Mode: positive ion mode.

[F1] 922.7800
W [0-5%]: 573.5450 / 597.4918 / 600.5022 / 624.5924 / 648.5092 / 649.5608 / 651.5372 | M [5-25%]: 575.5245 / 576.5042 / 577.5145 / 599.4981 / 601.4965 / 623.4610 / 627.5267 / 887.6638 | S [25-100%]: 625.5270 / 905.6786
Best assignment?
Ion formula C59H104NO6+; adduct and structure open. Much of the strong signal is not assigned to this ion. It comes off at 26.8 min.

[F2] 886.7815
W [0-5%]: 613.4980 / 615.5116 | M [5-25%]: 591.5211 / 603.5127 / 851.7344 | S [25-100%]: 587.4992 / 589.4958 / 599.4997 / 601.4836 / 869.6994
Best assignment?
Main product ions: 601.4836 C38H65O5+, 599.4997 C39H67O4+, 587.4992 C38H67O4+. Best ion formula, uncertain: C56H104NO6+. Much of the strong signal is not assigned to this ion. It comes off at 27.3 min.

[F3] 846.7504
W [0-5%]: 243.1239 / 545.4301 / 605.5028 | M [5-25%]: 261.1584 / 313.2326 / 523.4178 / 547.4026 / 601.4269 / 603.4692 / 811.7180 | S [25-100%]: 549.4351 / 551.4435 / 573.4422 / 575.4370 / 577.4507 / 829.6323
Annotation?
Ion formula C53H100NO6+; adduct and structure open. A better scan would help confirm this. Much of the strong signal is not assigned to this ion. It comes off at 27.3 min.

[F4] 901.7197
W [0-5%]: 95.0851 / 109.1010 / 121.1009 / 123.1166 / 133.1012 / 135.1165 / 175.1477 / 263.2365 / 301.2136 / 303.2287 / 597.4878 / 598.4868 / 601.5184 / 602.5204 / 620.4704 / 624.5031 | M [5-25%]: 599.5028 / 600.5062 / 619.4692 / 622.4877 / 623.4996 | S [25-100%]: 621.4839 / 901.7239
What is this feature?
Best ion formula, uncertain: C57H98NaO6+. It comes off at 26.6 min.

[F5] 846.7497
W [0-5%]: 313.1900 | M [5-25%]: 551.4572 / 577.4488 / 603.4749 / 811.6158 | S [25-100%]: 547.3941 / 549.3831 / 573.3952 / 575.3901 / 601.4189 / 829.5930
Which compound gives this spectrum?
Best ion formula, uncertain: C53H100NO6+. Much of the strong signal is not assigned to this ion. It comes off at 27.1 min.

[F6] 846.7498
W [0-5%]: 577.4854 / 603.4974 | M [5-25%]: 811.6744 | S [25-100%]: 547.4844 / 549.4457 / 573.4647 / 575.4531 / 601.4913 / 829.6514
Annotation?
Best ion formula, uncertain: C53H100NO6+. A better scan would help confirm this. Much of the strong signal is not assigned to this ion. It comes off at 27.0 min.

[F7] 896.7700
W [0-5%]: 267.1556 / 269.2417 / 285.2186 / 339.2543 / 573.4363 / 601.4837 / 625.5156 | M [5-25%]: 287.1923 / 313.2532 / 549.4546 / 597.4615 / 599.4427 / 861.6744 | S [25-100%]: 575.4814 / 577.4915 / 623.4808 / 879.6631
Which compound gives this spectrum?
Best ion formula, uncertain: C57H102NO6+. Much of the strong signal is not assigned to this ion. It comes off at 27.0 min.

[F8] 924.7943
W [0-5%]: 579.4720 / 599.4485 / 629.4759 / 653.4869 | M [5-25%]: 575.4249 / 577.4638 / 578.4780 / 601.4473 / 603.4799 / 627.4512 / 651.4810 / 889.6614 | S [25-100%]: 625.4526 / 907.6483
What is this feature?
Ion formula C59H106NO6+; adduct and structure open. A better scan would help confirm this. Much of the strong signal is not assigned to this ion. It comes off at 27.2 min.

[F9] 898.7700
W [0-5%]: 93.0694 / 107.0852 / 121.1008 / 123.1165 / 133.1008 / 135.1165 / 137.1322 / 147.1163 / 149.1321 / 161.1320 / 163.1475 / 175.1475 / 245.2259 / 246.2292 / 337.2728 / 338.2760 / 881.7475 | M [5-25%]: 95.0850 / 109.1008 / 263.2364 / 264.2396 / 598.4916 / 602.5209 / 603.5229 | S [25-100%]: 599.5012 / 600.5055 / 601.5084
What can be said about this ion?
Ion formula C57H102NO6+; adduct and structure open. What was isolated is the M+2 isotope of that ion. It comes off at 26.6 min.

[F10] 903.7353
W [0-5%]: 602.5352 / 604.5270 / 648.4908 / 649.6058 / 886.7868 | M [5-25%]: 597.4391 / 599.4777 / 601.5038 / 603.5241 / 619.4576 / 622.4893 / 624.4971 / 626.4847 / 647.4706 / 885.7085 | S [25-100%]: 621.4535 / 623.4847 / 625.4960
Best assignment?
Ion formula C57H100NaO6+; adduct and structure open. A better scan would help confirm this. It comes off at 27.2 min.

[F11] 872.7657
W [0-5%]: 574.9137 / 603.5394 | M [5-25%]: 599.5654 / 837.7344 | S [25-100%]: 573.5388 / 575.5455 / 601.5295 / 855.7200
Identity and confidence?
Best ion formula, uncertain: C55H102NO6+. It comes off at 27.0 min.

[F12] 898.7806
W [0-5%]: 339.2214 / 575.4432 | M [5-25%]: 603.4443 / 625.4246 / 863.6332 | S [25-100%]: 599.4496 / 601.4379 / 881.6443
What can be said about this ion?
Best ion formula, uncertain: C57H104NO6+. A better scan would help confirm this. It comes off at 27.2 min.

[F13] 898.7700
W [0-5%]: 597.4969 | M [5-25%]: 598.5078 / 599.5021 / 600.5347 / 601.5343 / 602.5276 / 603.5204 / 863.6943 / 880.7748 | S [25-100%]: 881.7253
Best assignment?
Ion formula C57H102NO6+; adduct and structure open. What was isolated is the M+2 isotope of that ion. It comes off at 26.8 min.

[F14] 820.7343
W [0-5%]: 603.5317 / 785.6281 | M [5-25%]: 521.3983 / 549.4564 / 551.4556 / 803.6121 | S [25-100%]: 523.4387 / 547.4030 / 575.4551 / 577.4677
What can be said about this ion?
Best ion formula, uncertain: C51H98NO6+. A better scan would help confirm this. Much of the strong signal is not assigned to this ion. It comes off at 27.1 min.

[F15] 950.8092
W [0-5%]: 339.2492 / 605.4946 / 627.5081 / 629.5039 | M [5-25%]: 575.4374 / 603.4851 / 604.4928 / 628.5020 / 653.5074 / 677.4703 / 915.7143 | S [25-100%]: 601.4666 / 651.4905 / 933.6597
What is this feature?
Best ion formula, uncertain: C61H108NO6+. A better scan would help confirm this. Much of the strong signal is not assigned to this ion. It comes off at 27.3 min.

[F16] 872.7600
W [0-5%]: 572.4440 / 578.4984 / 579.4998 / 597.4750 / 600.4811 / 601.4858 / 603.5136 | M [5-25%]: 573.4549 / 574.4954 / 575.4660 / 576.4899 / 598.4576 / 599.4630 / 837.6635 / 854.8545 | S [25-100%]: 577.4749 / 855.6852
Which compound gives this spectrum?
Ion formula C55H100NO6+; adduct and structure open. What was isolated is the M+2 isotope of that ion. It comes off at 26.8 min.

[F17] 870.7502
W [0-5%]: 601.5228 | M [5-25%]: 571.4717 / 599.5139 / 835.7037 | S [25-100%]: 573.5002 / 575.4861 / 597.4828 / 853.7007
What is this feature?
Best ion formula, uncertain: C55H100NO6+. It comes off at 26.7 min.

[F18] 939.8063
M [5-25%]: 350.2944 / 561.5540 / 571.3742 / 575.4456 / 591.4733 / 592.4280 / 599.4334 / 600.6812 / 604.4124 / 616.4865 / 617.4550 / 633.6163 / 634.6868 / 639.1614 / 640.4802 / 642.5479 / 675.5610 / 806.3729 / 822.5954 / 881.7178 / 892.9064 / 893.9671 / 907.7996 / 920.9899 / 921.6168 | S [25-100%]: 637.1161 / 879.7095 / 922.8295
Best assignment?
Best ion formula, uncertain: C59H107N2O6+. Another ion of the same compound would help confirm this. It comes off at 27.2 min.

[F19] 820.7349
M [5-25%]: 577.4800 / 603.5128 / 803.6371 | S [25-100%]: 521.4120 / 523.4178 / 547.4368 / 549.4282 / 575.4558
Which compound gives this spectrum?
Best ion formula, uncertain: C51H98NO6+. Much of the strong signal is not assigned to this ion. It comes off at 27.0 min.

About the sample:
Organism or sample type: Homo sapiens
Mass spectrometer: LTQ Velos ETD
Sample: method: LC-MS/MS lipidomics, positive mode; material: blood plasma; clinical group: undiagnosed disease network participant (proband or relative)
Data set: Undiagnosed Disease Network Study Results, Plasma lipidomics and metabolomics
